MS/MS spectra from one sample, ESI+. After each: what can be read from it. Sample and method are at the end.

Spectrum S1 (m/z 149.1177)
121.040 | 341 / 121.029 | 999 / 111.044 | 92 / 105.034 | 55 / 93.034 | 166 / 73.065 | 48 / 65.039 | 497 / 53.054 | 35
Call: Tentative composition C7H17O3+. The spectrum may be mixed. Elutes at 198 s. Collision energy 40.

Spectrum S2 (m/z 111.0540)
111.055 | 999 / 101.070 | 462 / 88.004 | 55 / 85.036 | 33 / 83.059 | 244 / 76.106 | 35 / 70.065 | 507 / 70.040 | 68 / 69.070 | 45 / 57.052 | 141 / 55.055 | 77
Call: Mass differences fit CO to 83.059. By mass alone: 70.040 C2H4N3+, 55.055 C4H7+. No confident formula. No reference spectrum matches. The spectrum may be mixed. Elutes at 199 s. Collision energy 40.

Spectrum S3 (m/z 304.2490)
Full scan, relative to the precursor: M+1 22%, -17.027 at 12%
245.139 | 47 / 212.237 | 61 C14H30N+ (C2H4O4 lost) / 199.169 | 139 C12H23O2+ (C4H11NO2 lost) / 145.049 | 43 C6H9O4+ (C10H25N lost) / 144.103 | 42 / 125.097 | 51 C8H13O+ (C8H21NO3 lost) / 111.117 | 482 C8H15+ (C8H19NO4 lost) / 97.101 | 48 C7H13+ / 91.055 | 214 C7H7+ / 85.029 | 999 C4H5O2+ / 83.086 | 66 C6H11+ / 69.070 | 280 C5H9+ / 60.081 | 81 / 55.055 | 78 C4H7+
Call: The ion is C16H34NO4+. Class: Carboxylic acids and derivatives. A better scan would help confirm this. Estimated probability 0.98. Elutes at 197 s. Collision energy 40.

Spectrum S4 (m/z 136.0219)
136.022 | 999 C7H6NS+ precursor / 119.100 | 8 / 119.049 | 20 / 109.011 | 74 C6H5S+ (HCN lost) / 108.045 | 27 / 92.050 | 95 C6H6N+ (CS lost) / 91.055 | 58 / 80.050 | 11
Call: Tentative composition C7H6NS+. Estimated probability 0.83. The spectrum may be mixed. Elutes at 200 s. Collision energy 40.
Chance of each structure: 2,1-benzothiazole, c1ccc2nscc2c1 as [M+H]+, p=0.10; [1,2]thiazolo[2,3-a]pyridin-8-ium, c1cc[n+]2sccc2c1 as [M]+, p=0.06; Phenyl isothiocyanate, S=C=Nc1ccccc1 as [M+H]+, p=0.03; something else, p=0.81

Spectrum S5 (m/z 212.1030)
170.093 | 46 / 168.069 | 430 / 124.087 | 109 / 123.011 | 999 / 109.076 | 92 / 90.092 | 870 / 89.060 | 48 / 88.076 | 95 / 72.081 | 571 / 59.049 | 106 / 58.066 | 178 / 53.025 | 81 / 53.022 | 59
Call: By mass alone: 124.087 C6H10N3+, 109.076 C6H9N2+, 90.092 C4H12NO+, 88.076 C4H10NO+, 72.081 C4H10N+, 59.049 C3H7O+, 58.066 C3H8N+. No confident formula. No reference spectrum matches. The spectrum may be mixed. Elutes at 200 s. Collision energy 40.

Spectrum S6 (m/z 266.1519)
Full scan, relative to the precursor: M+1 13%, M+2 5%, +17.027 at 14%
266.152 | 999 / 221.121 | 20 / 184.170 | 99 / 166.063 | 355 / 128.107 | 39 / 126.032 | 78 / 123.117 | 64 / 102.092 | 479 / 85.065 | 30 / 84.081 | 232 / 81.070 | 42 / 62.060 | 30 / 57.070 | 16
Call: By mass alone: 123.117 C9H15+, 102.092 C5H12NO+, 85.065 C5H9O+, 84.081 C5H10N+, 81.070 C6H9+, 62.060 C2H8NO+. Tentative formulas, best first: C11H25NO4P+ (93% of fragment height). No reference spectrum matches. Elutes at 201 s. Collision energy 40.

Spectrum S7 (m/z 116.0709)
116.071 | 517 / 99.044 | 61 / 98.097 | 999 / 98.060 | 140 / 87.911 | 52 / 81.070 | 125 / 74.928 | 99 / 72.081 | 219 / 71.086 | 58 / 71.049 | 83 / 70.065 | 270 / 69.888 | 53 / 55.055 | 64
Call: C5H10NO2+; most likely C5H9NO2 as [M+H]+. No structure assigned. The spectrum may be mixed. Elutes at 197 s. Collision energy 40.

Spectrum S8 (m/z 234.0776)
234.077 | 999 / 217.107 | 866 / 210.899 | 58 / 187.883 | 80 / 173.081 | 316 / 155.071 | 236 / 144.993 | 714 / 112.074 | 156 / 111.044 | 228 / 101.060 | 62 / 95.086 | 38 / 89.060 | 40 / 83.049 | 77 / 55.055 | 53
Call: C7H17NNaO4S+; most likely C7H17NO4S as [M+Na]+. No structure assigned. The spectrum may be mixed. Elutes at 198 s. Collision energy 40.

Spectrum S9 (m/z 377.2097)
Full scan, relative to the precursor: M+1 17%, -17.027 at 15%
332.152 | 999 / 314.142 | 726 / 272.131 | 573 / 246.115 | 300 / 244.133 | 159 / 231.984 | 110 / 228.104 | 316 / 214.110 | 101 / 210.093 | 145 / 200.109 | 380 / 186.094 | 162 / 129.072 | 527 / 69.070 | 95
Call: Mass differences fit C2H7N to 332.152. By mass alone: 69.070 C5H9+. No confident formula. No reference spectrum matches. Elutes at 196 s. Collision energy 40.

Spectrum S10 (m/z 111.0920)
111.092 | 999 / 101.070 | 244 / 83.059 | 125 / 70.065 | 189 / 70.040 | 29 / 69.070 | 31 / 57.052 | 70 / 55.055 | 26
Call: The ion is C6H11N2+. The spectrum may be mixed. Elutes at 196 s. Collision energy 40.

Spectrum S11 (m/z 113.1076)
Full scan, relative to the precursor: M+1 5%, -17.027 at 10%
113.108 | 657 C6H13N2+ precursor / 96.081 | 999 C6H10N+ (NH3 lost) / 96.008 | 356 / 70.065 | 748 C4H8N+ (C2H5N lost) / 70.029 | 504
Call: C6H13N2+; most likely C6H12N2 as [M+H]+. No structure assigned. Estimated probability 0.90. Elutes at 201 s. Collision energy 40.

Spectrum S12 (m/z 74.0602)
74.060 | 999 C3H8NO+ precursor / 57.034 | 61 C3H5O+ (NH3 lost) / 56.050 | 198 C3H6N+ (H2O lost)
Call: C3H8NO+; most likely C3H7NO as [M+H]+. No structure assigned. Estimated probability 0.92. The spectrum may be mixed. Elutes at 199 s. Collision energy 40.
Chance of each structure for C3H7NO [M+H]+: Aminoacetone, CC(=O)CN, p=0.16; something else, p=0.84

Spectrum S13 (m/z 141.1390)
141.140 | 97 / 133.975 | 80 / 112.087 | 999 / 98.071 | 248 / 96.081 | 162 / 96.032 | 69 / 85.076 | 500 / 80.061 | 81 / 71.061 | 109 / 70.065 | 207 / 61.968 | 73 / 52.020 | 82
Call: Tentative composition C8H17N2+. Possibly formed in the source. The spectrum may be mixed. Elutes at 201 s. Collision energy 40.

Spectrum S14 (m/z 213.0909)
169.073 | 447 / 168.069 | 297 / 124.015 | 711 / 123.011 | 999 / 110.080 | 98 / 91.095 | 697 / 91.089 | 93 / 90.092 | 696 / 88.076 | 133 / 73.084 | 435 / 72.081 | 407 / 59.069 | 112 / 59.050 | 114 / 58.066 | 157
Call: By mass alone: 90.092 C4H12NO+, 88.076 C4H10NO+, 72.081 C4H10N+, 59.050 C3H7O+, 58.066 C3H8N+. No confident formula. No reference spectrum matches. The spectrum may be mixed. Elutes at 201 s. Collision energy 40.

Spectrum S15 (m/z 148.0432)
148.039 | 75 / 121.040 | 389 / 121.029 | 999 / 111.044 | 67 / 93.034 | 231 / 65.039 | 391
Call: No confident formula. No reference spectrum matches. Elutes at 196 s. Collision energy 40.

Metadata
Mass spectrometer: Thermo Q Exactive HF-X Orbitrap
Study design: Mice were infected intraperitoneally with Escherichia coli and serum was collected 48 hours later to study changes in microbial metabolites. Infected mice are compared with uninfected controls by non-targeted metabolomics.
Run type: pooled QC
Method: positive ion data-dependent MS/MS
Run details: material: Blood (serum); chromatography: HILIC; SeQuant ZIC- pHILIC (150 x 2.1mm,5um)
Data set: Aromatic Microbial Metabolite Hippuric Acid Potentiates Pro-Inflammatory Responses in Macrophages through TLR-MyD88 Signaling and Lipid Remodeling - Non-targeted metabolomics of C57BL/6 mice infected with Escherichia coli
